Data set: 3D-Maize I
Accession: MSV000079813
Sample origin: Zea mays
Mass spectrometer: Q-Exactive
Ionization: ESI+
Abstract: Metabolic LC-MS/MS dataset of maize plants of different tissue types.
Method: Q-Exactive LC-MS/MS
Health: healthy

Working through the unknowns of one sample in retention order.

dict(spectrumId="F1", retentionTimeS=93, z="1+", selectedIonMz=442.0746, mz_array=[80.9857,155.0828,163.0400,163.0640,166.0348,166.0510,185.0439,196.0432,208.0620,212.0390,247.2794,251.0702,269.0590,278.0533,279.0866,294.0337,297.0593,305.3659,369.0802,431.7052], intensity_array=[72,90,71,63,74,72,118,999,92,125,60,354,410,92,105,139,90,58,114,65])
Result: Composition C16H21KNO11+; not identified further. This ion alone may not settle the call.

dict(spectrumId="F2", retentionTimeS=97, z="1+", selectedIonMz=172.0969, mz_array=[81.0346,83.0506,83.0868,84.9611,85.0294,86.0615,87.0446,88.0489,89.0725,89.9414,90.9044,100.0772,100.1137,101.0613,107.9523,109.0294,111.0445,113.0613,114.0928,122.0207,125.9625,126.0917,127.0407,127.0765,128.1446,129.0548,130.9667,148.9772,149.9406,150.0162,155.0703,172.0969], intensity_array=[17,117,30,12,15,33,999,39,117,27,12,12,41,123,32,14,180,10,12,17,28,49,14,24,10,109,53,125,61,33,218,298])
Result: Ion formula probably C8H14NO3+. This scan alone may not settle the call.
Assigned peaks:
- 172.0969 precursor
- 155.0703 C8H11O3+ loss of NH3
- 129.0548 C6H9O3+ loss of C2H5N
- 126.0917 C7H12NO+ loss of CH2O2
- 111.0445 C6H7O2+ loss of C2H7NO
- 87.0446 C4H7O2+ loss of C4H7NO

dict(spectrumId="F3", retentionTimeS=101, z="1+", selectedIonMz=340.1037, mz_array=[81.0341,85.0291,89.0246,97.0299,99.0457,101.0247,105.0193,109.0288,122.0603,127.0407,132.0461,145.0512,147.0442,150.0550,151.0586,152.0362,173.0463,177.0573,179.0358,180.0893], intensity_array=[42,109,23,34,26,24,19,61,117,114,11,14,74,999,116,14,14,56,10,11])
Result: Low-mass fragments fit 122.0603 C7H8NO+, 109.0288 C6H5O2+, 85.0291 C4H5O2+.

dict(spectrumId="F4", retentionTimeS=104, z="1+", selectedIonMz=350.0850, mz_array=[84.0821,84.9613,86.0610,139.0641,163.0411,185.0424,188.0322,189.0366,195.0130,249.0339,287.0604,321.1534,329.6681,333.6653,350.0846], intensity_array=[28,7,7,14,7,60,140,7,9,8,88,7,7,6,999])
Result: Ion C14H17NNaO8+, likely [M+Na]+ of C14H17NO8; structure open. This ion alone may not settle the call.
Assigned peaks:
- 350.0846 precursor
- 188.0322 C8H7NNaO3+
- 185.0424 C6H10NaO5+
- 86.0610 C4H8NO+

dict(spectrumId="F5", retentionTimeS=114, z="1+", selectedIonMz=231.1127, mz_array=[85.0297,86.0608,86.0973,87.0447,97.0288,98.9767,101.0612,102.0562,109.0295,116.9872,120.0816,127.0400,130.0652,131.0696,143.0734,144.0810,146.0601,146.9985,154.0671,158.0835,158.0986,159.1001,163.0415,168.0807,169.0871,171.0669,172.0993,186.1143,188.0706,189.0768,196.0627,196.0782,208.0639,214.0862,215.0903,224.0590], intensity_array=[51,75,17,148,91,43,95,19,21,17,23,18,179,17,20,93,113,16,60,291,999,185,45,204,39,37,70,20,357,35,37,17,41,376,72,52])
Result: [M+H]+ of C13H14N2O2, probably Tetrahydroharman-3-carboxylic acid, CC1NC(C(=O)O)Cc2c1[nH]c1ccccc21. Likely class: Harmala alkaloids.
Assigned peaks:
- 214.0862 C13H12NO2+ loss of NH3
- 188.0706 C11H10NO2+ loss of C2H5N
- 168.0807 C12H10N+ loss of CH5NO2
- 158.0835 C10H10N2+•
- 146.0601 C9H8NO+ loss of C4H7NO
- 144.0810 C10H10N+ loss of C3H5NO2
- 130.0652 C9H8N+ indolylmethyl (quinolinium)
- 97.0288 C5H5O2+
- 87.0447 C4H7O2+
- 86.0608 C4H8NO+
Ranked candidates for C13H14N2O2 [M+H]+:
- Tetrahydroharman-3-carboxylic acid, CC1NC(C(=O)O)Cc2c1[nH]c1ccccc21 (72%)
- something else (28%)

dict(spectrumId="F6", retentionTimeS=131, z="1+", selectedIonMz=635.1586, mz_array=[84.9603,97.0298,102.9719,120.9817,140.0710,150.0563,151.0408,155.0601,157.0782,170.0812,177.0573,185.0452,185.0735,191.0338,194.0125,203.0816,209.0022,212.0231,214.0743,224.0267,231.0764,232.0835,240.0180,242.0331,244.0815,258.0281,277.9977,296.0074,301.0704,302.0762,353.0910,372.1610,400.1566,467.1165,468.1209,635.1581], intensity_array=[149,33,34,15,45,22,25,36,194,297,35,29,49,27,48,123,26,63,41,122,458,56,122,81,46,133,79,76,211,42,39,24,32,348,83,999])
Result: Composition C27H32NaO16+; not identified further. This ion alone may not settle the call.

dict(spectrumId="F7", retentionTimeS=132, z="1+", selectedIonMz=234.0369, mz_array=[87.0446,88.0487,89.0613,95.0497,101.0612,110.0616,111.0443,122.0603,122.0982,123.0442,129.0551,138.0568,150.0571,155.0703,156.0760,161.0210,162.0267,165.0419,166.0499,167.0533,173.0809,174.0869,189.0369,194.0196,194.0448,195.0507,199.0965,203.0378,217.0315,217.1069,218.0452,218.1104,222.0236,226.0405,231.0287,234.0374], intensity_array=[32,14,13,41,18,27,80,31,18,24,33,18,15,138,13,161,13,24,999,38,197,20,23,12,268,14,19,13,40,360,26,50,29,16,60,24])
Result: Ion formula probably C9H9NNaO5+.
Assigned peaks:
- 234.0374 precursor
- 194.0448 C9H8NO4+ loss of HNaO
- 166.0499 C8H8NO3+ loss of CHNaO2
- 161.0210 C7H6NaO3+ loss of C2H3NO2
- 111.0443 C6H7O2+
- 95.0497 C6H7O+
Ranked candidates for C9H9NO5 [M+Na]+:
- Topaquinone, NC(CC1=CC(=O)C(=O)C=C1O)C(=O)O (10%)
- something else (90%)

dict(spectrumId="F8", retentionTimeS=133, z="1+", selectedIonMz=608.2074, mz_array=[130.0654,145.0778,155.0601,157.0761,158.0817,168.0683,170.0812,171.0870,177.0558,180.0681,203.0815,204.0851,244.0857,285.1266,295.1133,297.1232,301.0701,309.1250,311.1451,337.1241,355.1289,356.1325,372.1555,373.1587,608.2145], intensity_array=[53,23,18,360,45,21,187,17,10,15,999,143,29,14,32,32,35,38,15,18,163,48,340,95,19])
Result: Low-mass fragments fit 157.0761 C10H9N2+, 130.0654 C9H8N+.

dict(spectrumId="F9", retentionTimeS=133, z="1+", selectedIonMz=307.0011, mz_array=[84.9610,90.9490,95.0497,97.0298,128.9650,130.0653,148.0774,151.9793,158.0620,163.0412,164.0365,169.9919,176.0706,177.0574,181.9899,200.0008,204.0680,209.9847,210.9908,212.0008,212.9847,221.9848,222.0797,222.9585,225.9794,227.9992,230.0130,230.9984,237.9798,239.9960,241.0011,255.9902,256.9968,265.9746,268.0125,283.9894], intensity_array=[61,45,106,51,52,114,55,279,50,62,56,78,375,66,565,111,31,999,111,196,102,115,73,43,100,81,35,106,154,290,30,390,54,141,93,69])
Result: Likely iron adduct ion: FeC11H11N2O5+.

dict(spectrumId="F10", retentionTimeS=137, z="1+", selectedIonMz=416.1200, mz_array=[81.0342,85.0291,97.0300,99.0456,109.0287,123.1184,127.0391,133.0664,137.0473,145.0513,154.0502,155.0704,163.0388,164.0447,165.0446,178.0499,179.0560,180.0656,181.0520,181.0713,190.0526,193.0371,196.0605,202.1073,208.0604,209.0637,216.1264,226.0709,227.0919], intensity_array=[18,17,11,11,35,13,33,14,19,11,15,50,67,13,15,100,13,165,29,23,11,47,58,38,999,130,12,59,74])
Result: Ion formula probably C17H22NO11+.
Assigned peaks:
- 227.0919 C11H15O5+
- 226.0709 C10H12NO5+
- 208.0604 C10H10NO4+
- 196.0605 C9H10NO4+
- 180.0656 C9H10NO3+
- 178.0499 C9H8NO3+
- 163.0388 C9H7O3+
- 155.0704 C8H11O3+

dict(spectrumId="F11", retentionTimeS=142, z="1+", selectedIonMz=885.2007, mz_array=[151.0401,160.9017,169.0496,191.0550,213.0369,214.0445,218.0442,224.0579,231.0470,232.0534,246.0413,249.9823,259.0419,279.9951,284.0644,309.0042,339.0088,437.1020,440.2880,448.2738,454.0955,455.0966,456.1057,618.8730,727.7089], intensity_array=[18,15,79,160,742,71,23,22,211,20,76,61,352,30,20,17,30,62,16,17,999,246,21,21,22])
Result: Ion formula probably C34H42N2NaO24+. This ion alone may not settle the call.
Assigned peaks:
- 259.0419 C5H11N2O10+
- 249.9823 C4H5NNaO10+
- 246.0413 C12H8NO5+
- 231.0470 C4H11N2O9+
- 191.0550 C7H11O6+
- 169.0496 C8H9O4+

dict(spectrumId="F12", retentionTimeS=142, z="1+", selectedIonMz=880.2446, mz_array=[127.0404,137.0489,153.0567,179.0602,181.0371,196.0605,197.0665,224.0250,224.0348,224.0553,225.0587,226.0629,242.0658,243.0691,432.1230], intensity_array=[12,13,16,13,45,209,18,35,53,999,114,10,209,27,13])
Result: Ion formula probably C34H46N3O24+. This ion alone may not settle the call.
Assigned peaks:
- 242.0658 C10H12NO6+
- 224.0553 C10H10NO5+
- 196.0605 C9H10NO4+

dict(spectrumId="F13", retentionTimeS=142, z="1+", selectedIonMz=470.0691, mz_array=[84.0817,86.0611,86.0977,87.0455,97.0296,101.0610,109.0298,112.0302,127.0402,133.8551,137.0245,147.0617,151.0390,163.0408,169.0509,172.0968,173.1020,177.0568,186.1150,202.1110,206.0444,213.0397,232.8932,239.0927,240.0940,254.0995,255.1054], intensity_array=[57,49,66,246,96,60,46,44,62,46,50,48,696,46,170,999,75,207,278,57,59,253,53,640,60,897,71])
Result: Ion C17H21KNO12+, likely [M+K]+ of C17H21NO12; structure open. This ion alone may not settle the call.
Assigned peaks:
- 239.0927 C12H15O5+
- 213.0397 C9H9O6+
- 206.0444 C10H8NO4+
- 172.0968 C8H14NO3+
- 169.0509 C8H9O4+
- 151.0390 C8H7O3+
- 137.0245 C7H5O3+
- 127.0402 C6H7O3+
- 101.0610 C5H9O2+
- 97.0296 C5H5O2+
- 86.0977 C5H12N+
- 86.0611 C4H8NO+
- 84.0817 C5H10N+

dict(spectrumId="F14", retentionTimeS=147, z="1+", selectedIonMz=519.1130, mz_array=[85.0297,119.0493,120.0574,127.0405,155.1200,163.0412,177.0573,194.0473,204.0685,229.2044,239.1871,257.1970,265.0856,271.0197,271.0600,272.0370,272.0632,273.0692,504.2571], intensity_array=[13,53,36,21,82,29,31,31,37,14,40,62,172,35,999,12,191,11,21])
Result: [M+H]+ of C24H22O13; a weak lead is O=C(O)CC(=O)OCC1OC(Oc2cc(O)c3c(=O)cc(-c4ccc(O)cc4)oc3c2)C(O)C(O)C1O or something close to it.
Assigned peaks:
- 271.0600 C15H11O5+
- 119.0493 C8H7O+

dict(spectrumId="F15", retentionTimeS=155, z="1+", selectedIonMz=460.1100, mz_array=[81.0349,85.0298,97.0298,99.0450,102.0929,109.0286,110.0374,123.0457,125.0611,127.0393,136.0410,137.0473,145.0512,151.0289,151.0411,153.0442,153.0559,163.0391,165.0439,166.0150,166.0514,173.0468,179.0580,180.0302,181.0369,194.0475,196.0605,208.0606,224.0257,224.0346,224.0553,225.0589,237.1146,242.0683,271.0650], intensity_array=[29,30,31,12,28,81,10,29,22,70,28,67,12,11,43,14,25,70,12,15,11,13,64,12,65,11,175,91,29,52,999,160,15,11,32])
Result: Low-mass fragments fit 127.0393 C6H7O3+, 109.0286 C6H5O2+.
